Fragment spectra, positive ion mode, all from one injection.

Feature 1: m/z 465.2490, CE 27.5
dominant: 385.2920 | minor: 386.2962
C20H42NaO8S+; most likely C20H42O8S as [M+Na]+. No structure assigned. Estimated probability 0.78.
Candidates for C20H42O8S [M+Na]+, with the chance of each: CCCCCCCCCCCCOCCOCCOCCOCCOS(=O)(=O)O: 23%; other: 77%
Assigned peaks: 385.2920 C20H42NaO5+ loss of SO3

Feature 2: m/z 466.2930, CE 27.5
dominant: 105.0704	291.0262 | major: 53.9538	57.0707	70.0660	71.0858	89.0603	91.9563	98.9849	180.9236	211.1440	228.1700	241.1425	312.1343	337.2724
Low-mass fragments fit 105.0704 C8H9+, 89.0603 C4H9O2+, 71.0858 C5H11+. Often a marker: 89.0603 (polyethylene glycol unit); isomers are possible. No formula scored well. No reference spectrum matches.

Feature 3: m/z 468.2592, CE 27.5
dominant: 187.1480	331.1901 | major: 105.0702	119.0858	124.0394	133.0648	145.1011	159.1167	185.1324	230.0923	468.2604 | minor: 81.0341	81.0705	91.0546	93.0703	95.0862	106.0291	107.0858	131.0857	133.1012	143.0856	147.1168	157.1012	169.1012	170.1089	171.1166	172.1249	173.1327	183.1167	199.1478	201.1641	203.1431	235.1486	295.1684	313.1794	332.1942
Best ion formula, uncertain: C24H38NO8+. Estimated probability 0.84.
Assigned peaks: 468.2604 C24H38NO8+ precursor; 331.1901 C20H27O4+ loss of C4H11NO4; 235.1486 C18H19+; 203.1431 C14H19O+; 201.1641 C15H21+; 199.1478 C15H19+; 187.1480 C14H19+; 185.1324 C14H17+; 183.1167 C14H15+; 173.1327 C13H17+; 171.1166 C13H15+; 170.1089 C13H14+•; 169.1012 C13H13+; 159.1167 C12H15+; 157.1012 C12H13+; 147.1168 C11H15+; 145.1011 C11H13+; 143.0856 C11H11+; 133.1012 C10H13+; 133.0648 C9H9O+; 131.0857 C10H11+; 119.0858 C9H11+; 107.0858 C8H11+; 105.0702 C8H9+; 95.0862 C7H11+; 93.0703 C7H9+; 91.0546 C7H7+; 81.0705 C6H9+; 81.0341 C5H5O+

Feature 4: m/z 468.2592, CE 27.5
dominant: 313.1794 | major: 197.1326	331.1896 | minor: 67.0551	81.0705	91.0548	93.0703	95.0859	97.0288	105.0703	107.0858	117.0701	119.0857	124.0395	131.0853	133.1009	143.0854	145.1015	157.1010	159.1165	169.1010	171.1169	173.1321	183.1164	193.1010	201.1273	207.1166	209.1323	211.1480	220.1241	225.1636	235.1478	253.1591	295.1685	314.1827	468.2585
C24H38NO8+; most likely C24H34O8 as [M+NH4]+. No structure assigned.

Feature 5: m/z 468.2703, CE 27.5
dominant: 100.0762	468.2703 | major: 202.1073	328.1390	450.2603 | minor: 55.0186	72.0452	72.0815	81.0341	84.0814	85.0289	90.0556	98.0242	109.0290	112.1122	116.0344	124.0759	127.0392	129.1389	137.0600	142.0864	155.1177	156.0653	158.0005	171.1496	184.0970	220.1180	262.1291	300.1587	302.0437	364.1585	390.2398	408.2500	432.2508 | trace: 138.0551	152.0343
Precursor loses H2O to 450.2603, 2 H2O to 432.2508, C2H4O2 to 408.2500. Formula candidates: C23H38N3O7+, score 0.86. Top candidate: [M+H]+ of C23H37N3O7. Under C23H38N3O7+: fragment formulas: 450.2603 C23H36N3O6+, 432.2508 C23H34N3O5+, 408.2500 C21H34N3O5+, 390.2398 C21H32N3O4+, 328.1390 C15H22NO7+, 262.1291 C11H20NO6+, 220.1180 C9H18NO5+, 202.1073 C9H16NO4+, 184.0970 C9H14NO3+, 171.1496 C9H19N2O+, 156.0653 C7H10NO3+, 155.1177 C8H15N2O+, 152.0343 C7H6NO3+, 142.0864 C7H12NO2+, 138.0551 C7H8NO2+, 137.0600 C8H9O2+, 129.1389 C7H17N2+, 127.0392 C6H7O3+, 124.0759 C7H10NO+, 116.0344 C4H6NO3+, 112.1122 C7H14N+, 109.0290 C6H5O2+, 100.0762 C5H10NO+, 98.0242 C4H4NO2+, 90.0556 C3H8NO2+, 85.0289 C4H5O2+, 84.0814 C5H10N+, 81.0341 C5H5O+, 72.0815 C4H10N+, 72.0452 C3H6NO+, 55.0186 C3H3O+. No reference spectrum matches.

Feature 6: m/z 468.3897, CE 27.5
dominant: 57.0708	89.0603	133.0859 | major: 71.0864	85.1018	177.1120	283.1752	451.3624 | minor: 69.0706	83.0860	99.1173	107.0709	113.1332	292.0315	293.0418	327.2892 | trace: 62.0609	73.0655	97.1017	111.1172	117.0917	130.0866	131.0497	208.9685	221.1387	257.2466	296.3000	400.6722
[M+NH4]+ of C24H50O7; a weak lead is Hexaethylene glycol monododecyl ether, CCCCCCCCCCCCOCCOCCOCCOCCOCCOCCO or something close to it. Likely class: Organooxygen compounds. Estimated probability 0.57.
Candidates for C24H50O7 [M+NH4]+, with the chance of each: Hexaethylene glycol monododecyl ether, CCCCCCCCCCCCOCCOCCOCCOCCOCCOCCO: 57%; other: 43%
Assigned peaks: 451.3624 C24H51O7+ loss of NH3; 283.1752 C12H27O7+ loss of C12H27N; 113.1332 C8H17+; 107.0709 C4H11O3+; 99.1173 C7H15+; 85.1018 C6H13+; 83.0860 C6H11+; 71.0864 C5H11+; 69.0706 C5H9+; 57.0708 C4H9+

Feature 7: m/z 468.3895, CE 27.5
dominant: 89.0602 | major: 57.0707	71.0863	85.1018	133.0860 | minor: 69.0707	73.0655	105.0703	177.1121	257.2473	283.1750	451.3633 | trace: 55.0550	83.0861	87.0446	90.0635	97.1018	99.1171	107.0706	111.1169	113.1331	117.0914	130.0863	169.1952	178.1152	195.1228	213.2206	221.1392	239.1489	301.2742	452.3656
[M+NH4]+ of C24H50O7; a weak lead is Hexaethylene glycol monododecyl ether, CCCCCCCCCCCCOCCOCCOCCOCCOCCOCCO or something close to it. Likely class: Organooxygen compounds. Estimated probability 0.57.
Candidates for C24H50O7 [M+NH4]+, with the chance of each: Hexaethylene glycol monododecyl ether, CCCCCCCCCCCCOCCOCCOCCOCCOCCOCCO: 57%; other: 43%
Assigned peaks: 451.3633 C24H51O7+ loss of NH3; 283.1750 C12H27O7+ loss of C12H27N; 257.2473 C16H33O2+; 105.0703 C8H9+; 85.1018 C6H13+; 73.0655 C4H9O+; 71.0863 C5H11+; 69.0707 C5H9+; 57.0707 C4H9+

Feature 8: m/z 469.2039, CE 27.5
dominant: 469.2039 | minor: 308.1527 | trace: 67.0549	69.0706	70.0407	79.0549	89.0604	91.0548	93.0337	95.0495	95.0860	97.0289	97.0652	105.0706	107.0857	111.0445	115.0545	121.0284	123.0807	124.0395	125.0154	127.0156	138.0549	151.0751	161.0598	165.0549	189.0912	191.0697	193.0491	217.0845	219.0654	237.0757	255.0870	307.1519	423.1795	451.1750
Precursor loses C6H10O5 to 307.1519. Low-mass fragments fit 138.0549 C7H8NO2+, 124.0395 C6H6NO2+, 123.0807 C8H11O+, 115.0545 C9H7+, 111.0445 C6H7O2+, 107.0857 C8H11+, 105.0706 C8H9+, 97.0652 C6H9O+, 97.0289 C5H5O2+, 95.0860 C7H11+, 95.0495 C6H7O+, 93.0337 C6H5O+, 91.0548 C7H7+, 89.0604 C4H9O2+, 79.0549 C6H7+, 67.0549 C5H7+. Often a marker: 91.0548 (benzyl or tropylium); isomers are possible. No formula scored well. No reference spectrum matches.

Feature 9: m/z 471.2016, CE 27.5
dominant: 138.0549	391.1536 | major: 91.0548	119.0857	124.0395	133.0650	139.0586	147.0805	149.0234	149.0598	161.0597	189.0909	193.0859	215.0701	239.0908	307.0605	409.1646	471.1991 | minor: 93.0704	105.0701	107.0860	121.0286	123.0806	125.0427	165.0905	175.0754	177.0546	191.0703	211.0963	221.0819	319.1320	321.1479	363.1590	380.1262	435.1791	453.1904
Best ion formula, uncertain: C26H31O8+. Estimated probability 0.60.
Assigned peaks: 471.1991 C26H31O8+ precursor; 453.1904 C26H29O7+ loss of H2O; 409.1646 C24H25O6+ loss of C2H6O2; 391.1536 C24H23O5+ loss of C2H8O3; 380.1262 C22H20O6+•; 363.1590 C23H23O4+ loss of C3H8O4; 321.1479 C21H21O3+ loss of C5H10O5; 239.0908 C12H15O5+; 221.0819 C12H13O4+; 215.0701 C13H11O3+; 211.0963 C11H15O4+; 193.0859 C11H13O3+; 191.0703 C11H11O3+; 189.0909 C12H13O2+; 177.0546 C10H9O3+; 175.0754 C11H11O2+; 165.0905 C10H13O2+; 161.0597 C10H9O2+; 149.0598 C9H9O2+; 149.0234 C8H5O3+; 147.0805 C10H11O+; 133.0650 C9H9O+; 123.0806 C8H11O+; 121.0286 C7H5O2+; 119.0857 C9H11+; 107.0860 C8H11+; 105.0701 C8H9+; 93.0704 C7H9+; 91.0548 C7H7+

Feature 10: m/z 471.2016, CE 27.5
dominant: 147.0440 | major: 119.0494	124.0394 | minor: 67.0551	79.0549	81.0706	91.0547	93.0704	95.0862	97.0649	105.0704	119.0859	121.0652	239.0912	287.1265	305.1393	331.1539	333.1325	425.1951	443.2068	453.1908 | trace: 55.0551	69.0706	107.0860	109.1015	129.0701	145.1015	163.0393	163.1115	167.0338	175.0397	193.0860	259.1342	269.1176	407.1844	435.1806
C26H31O8+; most likely C26H30O8 as [M+H]+. No structure assigned. Estimated probability 0.73.
Assigned peaks: 453.1908 C26H29O7+ loss of H2O; 443.2068 C25H31O7+ loss of CO; 425.1951 C25H29O6+ loss of CH2O2; 333.1325 C18H21O6+ loss of C8H10O2; 331.1539 C19H23O5+ loss of C7H8O3; 305.1393 C17H21O5+ loss of C9H10O3; 239.0912 C12H15O5+; 147.0440 C9H7O2+; 121.0652 C8H9O+; 119.0859 C9H11+; 119.0494 C8H7O+; 105.0704 C8H9+; 97.0649 C6H9O+; 95.0862 C7H11+; 93.0704 C7H9+; 91.0547 C7H7+; 81.0706 C6H9+; 79.0549 C6H7+; 67.0551 C5H7+

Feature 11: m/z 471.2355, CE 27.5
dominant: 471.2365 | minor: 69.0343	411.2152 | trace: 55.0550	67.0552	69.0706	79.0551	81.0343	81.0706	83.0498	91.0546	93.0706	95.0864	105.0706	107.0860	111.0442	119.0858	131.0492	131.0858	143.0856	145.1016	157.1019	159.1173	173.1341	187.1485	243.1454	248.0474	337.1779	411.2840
Best ion formula, uncertain: C25H36NaO7+. Estimated probability 0.84.
Assigned peaks: 471.2365 C25H36NaO7+ precursor; 411.2152 C23H32NaO5+ loss of C2H4O2; 337.1779 C20H26NaO3+ loss of C5H10O4; 187.1485 C14H19+; 159.1173 C12H15+; 157.1019 C12H13+; 145.1016 C11H13+; 143.0856 C11H11+; 131.0858 C10H11+; 131.0492 C9H7O+; 119.0858 C9H11+; 111.0442 C6H7O2+; 107.0860 C8H11+; 105.0706 C8H9+; 95.0864 C7H11+; 93.0706 C7H9+; 91.0546 C7H7+; 83.0498 C5H7O+; 81.0706 C6H9+; 81.0343 C5H5O+; 79.0551 C6H7+; 69.0706 C5H9+; 69.0343 C4H5O+; 67.0552 C5H7+; 55.0550 C4H7+

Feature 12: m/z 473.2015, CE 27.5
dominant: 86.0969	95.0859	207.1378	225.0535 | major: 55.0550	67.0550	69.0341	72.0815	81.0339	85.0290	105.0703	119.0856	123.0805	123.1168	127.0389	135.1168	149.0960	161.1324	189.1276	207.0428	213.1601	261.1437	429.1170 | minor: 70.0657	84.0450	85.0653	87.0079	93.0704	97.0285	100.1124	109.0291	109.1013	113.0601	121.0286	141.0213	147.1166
Precursor loses C12H20O10 to 149.0960. Low-mass fragments fit 161.1324 C12H17+, 149.0960 C10H13O+, 147.1166 C11H15+, 135.1168 C10H15+, 127.0389 C6H7O3+, 123.1168 C9H15+, 123.0805 C8H11O+, 119.0856 C9H11+, 113.0601 C6H9O2+, 109.1013 C8H13+, 109.0291 C6H5O2+, 105.0703 C8H9+, 100.1124 C6H14N+, 97.0285 C5H5O2+, 95.0859 C7H11+, 93.0704 C7H9+, 87.0079 C3H3O3+, 86.0969 C5H12N+, 85.0653 C5H9O+, 85.0290 C4H5O2+, 84.0450 C4H6NO+, 81.0339 C5H5O+, 70.0657 C4H8N+, 69.0341 C4H5O+. Often a marker: 86.0969 (leucine or isoleucine immonium); isomers are possible. No formula scored well. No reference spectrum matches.

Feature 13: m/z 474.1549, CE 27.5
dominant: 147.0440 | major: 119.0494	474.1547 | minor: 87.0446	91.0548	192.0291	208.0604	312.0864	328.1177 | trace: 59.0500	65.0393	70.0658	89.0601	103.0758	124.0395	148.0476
Best ion formula, uncertain: C27H24NO7+. Estimated probability 0.75.
Assigned peaks: 474.1547 C27H24NO7+ precursor; 328.1177 C18H18NO5+ loss of C9H6O2; 312.0864 C17H14NO5+ loss of C10H10O2; 208.0604 C10H10NO4+; 192.0291 C9H6NO4+; 147.0440 C9H7O2+; 119.0494 C8H7O+; 91.0548 C7H7+; 87.0446 C4H7O2+

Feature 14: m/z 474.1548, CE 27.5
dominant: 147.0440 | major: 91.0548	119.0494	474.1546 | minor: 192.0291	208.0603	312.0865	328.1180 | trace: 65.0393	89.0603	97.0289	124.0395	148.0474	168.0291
Best ion formula, uncertain: C27H24NO7+. Estimated probability 0.75.
Assigned peaks: 474.1546 C27H24NO7+ precursor; 328.1180 C18H18NO5+ loss of C9H6O2; 312.0865 C17H14NO5+ loss of C10H10O2; 208.0603 C10H10NO4+; 192.0291 C9H6NO4+; 147.0440 C9H7O2+; 119.0494 C8H7O+; 91.0548 C7H7+

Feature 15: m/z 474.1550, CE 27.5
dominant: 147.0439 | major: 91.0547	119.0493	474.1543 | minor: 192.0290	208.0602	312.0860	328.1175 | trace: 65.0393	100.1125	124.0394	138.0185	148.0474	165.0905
Best ion formula, uncertain: C27H24NO7+. Estimated probability 0.75.
Assigned peaks: 474.1543 C27H24NO7+ precursor; 328.1175 C18H18NO5+ loss of C9H6O2; 312.0860 C17H14NO5+ loss of C10H10O2; 208.0602 C10H10NO4+; 192.0290 C9H6NO4+; 147.0439 C9H7O2+; 119.0493 C8H7O+; 91.0547 C7H7+

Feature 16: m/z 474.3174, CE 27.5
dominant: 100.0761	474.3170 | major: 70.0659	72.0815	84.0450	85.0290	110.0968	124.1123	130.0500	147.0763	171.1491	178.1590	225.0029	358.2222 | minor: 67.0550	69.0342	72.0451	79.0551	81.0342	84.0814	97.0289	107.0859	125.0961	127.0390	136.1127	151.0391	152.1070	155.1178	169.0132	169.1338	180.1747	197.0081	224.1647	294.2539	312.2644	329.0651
Precursor loses C6H10O5 to 312.2644, C6H12O6 to 294.2539. Low-mass fragments fit 171.1491 C9H19N2O+, 169.1338 C9H17N2O+, 155.1178 C8H15N2O+, 152.1070 C9H14NO+, 147.0763 C5H11N2O3+, 136.1127 C9H14N+, 130.0500 C5H8NO3+, 127.0390 C6H7O3+, 125.0961 C8H13O+, 124.1123 C8H14N+, 110.0968 C7H12N+, 107.0859 C8H11+, 100.0761 C5H10NO+, 97.0289 C5H5O2+, 85.0290 C4H5O2+, 84.0814 C5H10N+, 84.0450 C4H6NO+, 72.0451 C3H6NO+. Often a marker: 84.0450 (glutamate or glutamine fragment); isomers are possible. Formula candidates: C23H44N3O7+, score 0.16. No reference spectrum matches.

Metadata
Species named by the depositors: Scutellaria barbata
Mass spectrometer: Q Exactive
Study: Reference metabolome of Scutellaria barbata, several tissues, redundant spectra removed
